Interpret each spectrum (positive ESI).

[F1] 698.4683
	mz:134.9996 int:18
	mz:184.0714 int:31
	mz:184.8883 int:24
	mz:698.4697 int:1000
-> Ion formula probably C38H69NO8P+. A better scan would help confirm this. RT = 9.2 min

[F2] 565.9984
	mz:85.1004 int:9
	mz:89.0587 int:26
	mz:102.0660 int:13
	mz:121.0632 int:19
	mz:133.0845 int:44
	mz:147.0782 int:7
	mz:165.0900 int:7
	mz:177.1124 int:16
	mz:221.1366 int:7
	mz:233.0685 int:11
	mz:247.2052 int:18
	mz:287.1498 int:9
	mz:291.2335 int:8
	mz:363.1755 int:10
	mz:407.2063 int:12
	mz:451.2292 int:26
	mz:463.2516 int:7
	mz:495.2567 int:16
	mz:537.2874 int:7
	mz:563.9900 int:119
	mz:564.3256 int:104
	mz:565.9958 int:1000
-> By mass alone: 89.0587 C4H9O2+, 85.1004 C6H13+. No confident formula. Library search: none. RT = 6.9 min

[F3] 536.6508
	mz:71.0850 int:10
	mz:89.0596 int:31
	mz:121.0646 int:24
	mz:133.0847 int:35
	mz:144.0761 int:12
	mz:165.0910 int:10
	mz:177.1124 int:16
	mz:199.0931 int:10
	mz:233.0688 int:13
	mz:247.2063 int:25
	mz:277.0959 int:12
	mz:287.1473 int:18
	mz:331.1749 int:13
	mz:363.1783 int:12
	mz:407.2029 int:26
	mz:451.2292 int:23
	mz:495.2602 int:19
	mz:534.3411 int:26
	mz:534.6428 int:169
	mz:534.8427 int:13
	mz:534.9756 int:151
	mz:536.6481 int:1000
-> By mass alone: 89.0596 C4H9O2+, 71.0850 C5H11+. No confident formula. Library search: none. RT = 6.9 min

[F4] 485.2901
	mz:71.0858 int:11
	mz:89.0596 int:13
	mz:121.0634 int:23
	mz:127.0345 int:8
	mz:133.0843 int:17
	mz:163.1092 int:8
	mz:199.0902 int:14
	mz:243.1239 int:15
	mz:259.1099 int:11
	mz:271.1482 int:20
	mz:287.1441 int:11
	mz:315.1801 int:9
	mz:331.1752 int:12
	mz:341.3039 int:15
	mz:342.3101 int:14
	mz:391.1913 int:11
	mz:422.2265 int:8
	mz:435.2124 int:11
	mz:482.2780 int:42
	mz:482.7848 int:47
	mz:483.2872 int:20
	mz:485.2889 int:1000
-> By mass alone: 89.0596 C4H9O2+, 71.0858 C5H11+. No confident formula. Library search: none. RT = 7.1 min

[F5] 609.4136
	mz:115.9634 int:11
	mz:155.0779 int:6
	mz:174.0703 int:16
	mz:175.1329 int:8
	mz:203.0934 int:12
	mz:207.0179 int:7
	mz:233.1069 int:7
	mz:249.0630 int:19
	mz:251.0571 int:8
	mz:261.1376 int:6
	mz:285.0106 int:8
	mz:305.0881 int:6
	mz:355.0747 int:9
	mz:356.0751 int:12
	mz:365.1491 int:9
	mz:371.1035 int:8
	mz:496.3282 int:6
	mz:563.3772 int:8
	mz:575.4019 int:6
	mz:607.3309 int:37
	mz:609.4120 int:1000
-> Reads as siloxane background ion. A better scan would help confirm this. RT = 10.6 min

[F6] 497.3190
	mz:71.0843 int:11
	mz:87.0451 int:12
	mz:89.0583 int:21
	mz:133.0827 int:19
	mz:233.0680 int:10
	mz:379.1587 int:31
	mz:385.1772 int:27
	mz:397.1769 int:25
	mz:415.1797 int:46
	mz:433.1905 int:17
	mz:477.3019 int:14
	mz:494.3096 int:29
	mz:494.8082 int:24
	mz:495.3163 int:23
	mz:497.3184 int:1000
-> By mass alone: 89.0583 C4H9O2+, 87.0451 C4H7O2+, 71.0843 C5H11+. No confident formula. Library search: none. RT = 7.2 min

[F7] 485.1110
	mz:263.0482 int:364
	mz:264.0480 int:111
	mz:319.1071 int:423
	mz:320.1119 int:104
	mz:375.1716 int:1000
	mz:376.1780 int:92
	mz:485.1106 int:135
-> Ion formula probably C23H21F3N2NaO3S+. Another ion of the same compound would help confirm this. RT = 7.8 min

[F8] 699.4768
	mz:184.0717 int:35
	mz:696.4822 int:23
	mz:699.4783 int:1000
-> A weak lead: PC 30:4, C38H68NO8P, [M+H]+. The selected precursor is its M+1 isotope peak. RT = 9.0 min

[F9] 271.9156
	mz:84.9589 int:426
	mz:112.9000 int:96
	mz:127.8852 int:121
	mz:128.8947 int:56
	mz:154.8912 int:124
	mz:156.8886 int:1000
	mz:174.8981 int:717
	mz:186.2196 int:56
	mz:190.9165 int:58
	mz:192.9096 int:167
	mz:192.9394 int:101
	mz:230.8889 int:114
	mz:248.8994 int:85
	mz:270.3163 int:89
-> Reads as inorganic or metal-containing ion. RT = 12.3 min

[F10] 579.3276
	mz:152.9923 int:34
	mz:162.9779 int:54 (C4H4O5P+)
	mz:180.9891 int:445 (C4H6O6P+)
	mz:181.9895 int:46
	mz:184.8896 int:32
	mz:216.9879 int:150 (C7H6O6P+)
	mz:219.0057 int:75
	mz:234.9989 int:249 (C7H8O7P+)
	mz:237.0504 int:103 (C8H14O6P+)
	mz:244.9845 int:252 (C8H6O7P+)
	mz:262.9939 int:1000 (C8H8O8P+)
	mz:264.0013 int:115
	mz:291.0659 int:55
	mz:319.0568 int:196
	mz:375.1185 int:60
	mz:393.1269 int:55 (C16H26O9P+)
	mz:449.1902 int:68 (C20H34O9P+)
-> Likely formula C28H51O10P ([M+H]+, ion C28H52O10P+). RT = 8.3 min.
Ranked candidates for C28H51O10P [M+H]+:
- CCCCOC(=O)CC(C(=O)OCCCC)P(=O)(OCCCC)C(CC(=O)OCCCC)C(=O)OCCCC (in silico): 0.18
- none of these: 0.82

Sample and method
Organism: Homo sapiens
Acquired on: maXis
Preparation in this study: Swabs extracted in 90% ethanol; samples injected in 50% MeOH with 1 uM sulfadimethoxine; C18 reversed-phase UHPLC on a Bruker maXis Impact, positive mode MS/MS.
This injection: material: vaginal swab; clinical group: pregnant; method: C18 RP-UHPLC, positive, Bruker maXis Impact; treatment: before probiotic supplement
Title: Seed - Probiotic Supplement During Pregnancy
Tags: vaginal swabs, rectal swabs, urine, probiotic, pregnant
